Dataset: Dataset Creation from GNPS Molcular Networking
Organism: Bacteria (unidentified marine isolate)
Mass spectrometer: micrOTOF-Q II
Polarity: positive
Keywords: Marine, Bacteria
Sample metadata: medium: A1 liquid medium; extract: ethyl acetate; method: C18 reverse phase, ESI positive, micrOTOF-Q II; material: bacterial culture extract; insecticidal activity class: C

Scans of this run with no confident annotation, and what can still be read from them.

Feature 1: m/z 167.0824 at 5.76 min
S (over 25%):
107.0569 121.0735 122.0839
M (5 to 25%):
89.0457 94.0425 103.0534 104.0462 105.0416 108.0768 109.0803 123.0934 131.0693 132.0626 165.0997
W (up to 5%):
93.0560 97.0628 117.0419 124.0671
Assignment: Ion formula probably C8H11N2O2+.

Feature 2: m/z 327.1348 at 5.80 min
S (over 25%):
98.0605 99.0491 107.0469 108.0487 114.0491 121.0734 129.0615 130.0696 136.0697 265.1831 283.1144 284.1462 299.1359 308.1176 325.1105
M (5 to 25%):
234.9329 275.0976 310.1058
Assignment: Losses from the precursor: NH3 to 310.1058, CO to 299.1359.

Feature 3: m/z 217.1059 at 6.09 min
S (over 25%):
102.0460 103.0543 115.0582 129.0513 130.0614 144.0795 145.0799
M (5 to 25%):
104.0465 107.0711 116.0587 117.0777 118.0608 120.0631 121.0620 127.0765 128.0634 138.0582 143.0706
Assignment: Small ions: 127.0765 C7H11O2+.

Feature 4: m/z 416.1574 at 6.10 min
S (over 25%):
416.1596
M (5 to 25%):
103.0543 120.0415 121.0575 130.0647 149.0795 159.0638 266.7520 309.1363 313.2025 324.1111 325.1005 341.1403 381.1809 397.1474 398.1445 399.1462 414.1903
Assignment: Losses from the precursor: H2O to 398.1445.

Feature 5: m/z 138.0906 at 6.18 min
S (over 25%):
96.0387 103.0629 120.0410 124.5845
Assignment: Ion formula C8H12NO+; adduct and structure open. This scan alone may not settle the call. Some main peaks are unassigned, so the spectrum may be mixed.

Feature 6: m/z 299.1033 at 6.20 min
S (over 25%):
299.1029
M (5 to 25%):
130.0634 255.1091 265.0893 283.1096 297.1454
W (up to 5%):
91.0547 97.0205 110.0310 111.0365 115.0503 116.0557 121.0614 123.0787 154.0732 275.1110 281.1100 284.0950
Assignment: Tentative formulas, best first: C16H15N2O4+ 0.43.

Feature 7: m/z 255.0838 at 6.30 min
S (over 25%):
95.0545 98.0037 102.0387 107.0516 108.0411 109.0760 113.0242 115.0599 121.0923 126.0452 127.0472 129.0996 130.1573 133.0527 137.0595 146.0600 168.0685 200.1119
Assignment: Small ions: 113.0242 C5H5O3+, 109.0760 C6H9N2+.

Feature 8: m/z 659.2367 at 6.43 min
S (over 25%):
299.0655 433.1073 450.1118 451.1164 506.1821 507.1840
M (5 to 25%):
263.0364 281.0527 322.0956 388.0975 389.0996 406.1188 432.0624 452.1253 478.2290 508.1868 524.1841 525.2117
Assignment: No confident match or formula.

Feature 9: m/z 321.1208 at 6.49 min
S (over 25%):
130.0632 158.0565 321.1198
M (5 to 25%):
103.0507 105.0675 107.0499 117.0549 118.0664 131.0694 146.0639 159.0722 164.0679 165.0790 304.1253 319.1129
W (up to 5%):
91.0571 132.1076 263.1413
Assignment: Tentative formulas, best first: C17H18N2NaO3+ 0.09.

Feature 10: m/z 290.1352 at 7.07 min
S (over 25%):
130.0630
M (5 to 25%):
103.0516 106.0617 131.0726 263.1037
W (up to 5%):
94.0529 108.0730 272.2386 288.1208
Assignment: Tentative formulas, best first: C11H20N3O6+ 0.14.

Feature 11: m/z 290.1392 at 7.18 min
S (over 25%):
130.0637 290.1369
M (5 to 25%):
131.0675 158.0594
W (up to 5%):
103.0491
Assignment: Ion formula probably C16H20NO4+. Likely class: Indoles and derivatives. Confidence 0.64.
Fragment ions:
- 290.1369: C16H20NO4+ precursor
- 158.0594: C10H8NO+ (loss of C6H12O3)
- 130.0637: C9H8N+ (loss of C7H12O4)

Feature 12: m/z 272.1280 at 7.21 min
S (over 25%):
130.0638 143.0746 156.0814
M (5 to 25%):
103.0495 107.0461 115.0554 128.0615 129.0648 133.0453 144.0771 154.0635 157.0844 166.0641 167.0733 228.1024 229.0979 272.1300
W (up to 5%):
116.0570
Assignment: Likely formula C16H17NO3 ([M+H]+, ion C16H18NO3+). Confidence 0.84.
Fragment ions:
- 272.1300: C16H18NO3+ precursor
- 228.1024: C14H14NO2+ (loss of C2H4O)
- 166.0641: C12H8N+ (loss of C4H10O3)
- 156.0814: C11H10N+ (loss of C5H8O3)
- 154.0635: C11H8N+ (loss of C5H10O3)
- 130.0638: C9H8N+ (loss of C7H10O3)
- 115.0554: C9H7+ (loss of C7H11NO3)

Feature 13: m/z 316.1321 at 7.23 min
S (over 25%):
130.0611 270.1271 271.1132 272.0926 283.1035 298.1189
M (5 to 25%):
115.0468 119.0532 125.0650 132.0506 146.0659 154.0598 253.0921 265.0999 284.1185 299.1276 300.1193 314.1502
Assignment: Likely formula C16H17N3O4 ([M+H]+, ion C16H18N3O4+). This scan alone may not settle the call. Confidence 0.75.
Candidates, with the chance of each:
- 0.34 Anthramycin, Cc1ccc2c(c1O)NC(O)C1CC(C=CC(N)=O)=CN1C2=O as [M+H]+
- 0.05 amlexanox, CC(C)c1ccc2oc3nc(N)c(C(=O)O)cc3c(=O)c2c1 as [M+NH4]+
- 0.61 not listed
Fragment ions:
- 298.1189: C16H16N3O3+ (loss of H2O)
- 272.0926: C15H14NO4+ (loss of CH4N2)
- 154.0598: C6H8N3O2+ (loss of C10H10O2)
- 130.0611: C4H8N3O2+ (loss of C12H10O2)

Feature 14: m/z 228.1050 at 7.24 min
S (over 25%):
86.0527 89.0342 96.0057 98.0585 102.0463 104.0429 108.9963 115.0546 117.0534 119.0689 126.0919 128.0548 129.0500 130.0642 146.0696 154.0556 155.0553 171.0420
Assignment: Small ions: 119.0689 C5H11O3+.

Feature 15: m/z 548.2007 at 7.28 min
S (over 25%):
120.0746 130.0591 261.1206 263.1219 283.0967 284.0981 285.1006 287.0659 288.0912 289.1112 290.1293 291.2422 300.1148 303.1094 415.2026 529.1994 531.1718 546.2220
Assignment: Tentative formulas, best first: C27H31N3NaO8+ 0.10. Losses from the precursor: NH3 to 531.1718.

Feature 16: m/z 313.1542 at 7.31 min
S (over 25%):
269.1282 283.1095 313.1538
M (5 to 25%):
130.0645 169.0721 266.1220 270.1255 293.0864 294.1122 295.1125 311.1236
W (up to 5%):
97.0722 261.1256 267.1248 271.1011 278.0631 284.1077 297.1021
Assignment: Tentative formulas, best first: C18H21N2O3+ 0.48.

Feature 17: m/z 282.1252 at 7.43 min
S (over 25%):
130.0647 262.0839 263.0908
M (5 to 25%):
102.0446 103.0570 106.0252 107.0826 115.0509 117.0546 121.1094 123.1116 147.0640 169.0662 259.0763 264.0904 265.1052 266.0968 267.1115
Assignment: Ion formula probably C16H16N3O2+. This ion alone may not settle the call. Some main peaks are unassigned, so the spectrum may be mixed.

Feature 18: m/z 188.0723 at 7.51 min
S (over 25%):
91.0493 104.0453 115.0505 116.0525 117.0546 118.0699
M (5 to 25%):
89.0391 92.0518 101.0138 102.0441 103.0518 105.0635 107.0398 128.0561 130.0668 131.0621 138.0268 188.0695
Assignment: Ion formula probably C11H10NO2+. Some main peaks are unassigned, so the spectrum may be mixed.

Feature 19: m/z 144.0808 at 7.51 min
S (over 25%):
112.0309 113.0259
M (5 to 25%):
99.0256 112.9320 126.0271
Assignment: Ion formula probably C10H10N+.

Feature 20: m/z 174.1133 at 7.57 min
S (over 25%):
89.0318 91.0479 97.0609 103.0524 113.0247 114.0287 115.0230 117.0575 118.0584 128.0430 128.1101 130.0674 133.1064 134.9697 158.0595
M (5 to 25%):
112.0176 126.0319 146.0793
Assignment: Ion formula probably C8H16NO3+. Some main peaks are unassigned, so the spectrum may be mixed.

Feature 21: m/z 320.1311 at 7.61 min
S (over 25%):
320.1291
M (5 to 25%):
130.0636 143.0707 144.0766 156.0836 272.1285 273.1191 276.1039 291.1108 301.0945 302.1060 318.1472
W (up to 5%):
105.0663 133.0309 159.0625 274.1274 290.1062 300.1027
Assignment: Losses from the precursor: CH4S to 272.1285.

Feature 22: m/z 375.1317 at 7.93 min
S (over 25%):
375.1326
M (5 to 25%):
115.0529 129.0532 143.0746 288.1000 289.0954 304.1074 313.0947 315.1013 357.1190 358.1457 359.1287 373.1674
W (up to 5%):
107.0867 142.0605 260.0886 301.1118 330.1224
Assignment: Tentative formulas, best first: C20H18F3N2O2+ 0.74. The first would be C20H17F3N2O2 as [M+H]+. Assuming C20H18F3N2O2+: peaks explained: 357.1190 C20H16F3N2O+, 315.1013 C19H14F3O+, 313.0947 C18H12F3N2+, 289.0954 C16H12F3N2+, 288.1000 C17H13F3N+, 129.0532 C4H8F3O+. Losses from the precursor: H2O to 357.1190.

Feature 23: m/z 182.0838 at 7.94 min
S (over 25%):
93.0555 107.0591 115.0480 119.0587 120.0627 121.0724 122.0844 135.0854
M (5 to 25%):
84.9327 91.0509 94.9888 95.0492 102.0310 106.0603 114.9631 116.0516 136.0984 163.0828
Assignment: Not annotated.

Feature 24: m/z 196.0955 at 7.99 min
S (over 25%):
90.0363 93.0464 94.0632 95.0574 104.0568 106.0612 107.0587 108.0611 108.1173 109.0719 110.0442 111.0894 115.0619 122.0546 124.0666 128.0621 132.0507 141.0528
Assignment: Tentative formulas, best first: C10H14NO3+ 0.13.

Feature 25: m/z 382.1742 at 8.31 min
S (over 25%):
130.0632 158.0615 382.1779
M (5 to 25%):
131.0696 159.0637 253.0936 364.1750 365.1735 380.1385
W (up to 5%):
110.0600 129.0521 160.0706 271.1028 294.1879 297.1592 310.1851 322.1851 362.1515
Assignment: Ion formula probably C21H24N3O4+. This scan alone may not settle the call. Confidence 0.64.
Fragment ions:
- 382.1779: C21H24N3O4+ precursor
- 297.1592: C18H21N2O2+ (loss of C3H3NO2)
- 253.0936: C15H13N2O2+ (loss of C6H11NO2)
- 160.0706: C5H10N3O3+
- 159.0637: C7H11O4+
- 131.0696: C6H11O3+
- 130.0632: C9H8N+
- 110.0600: C6H8NO+
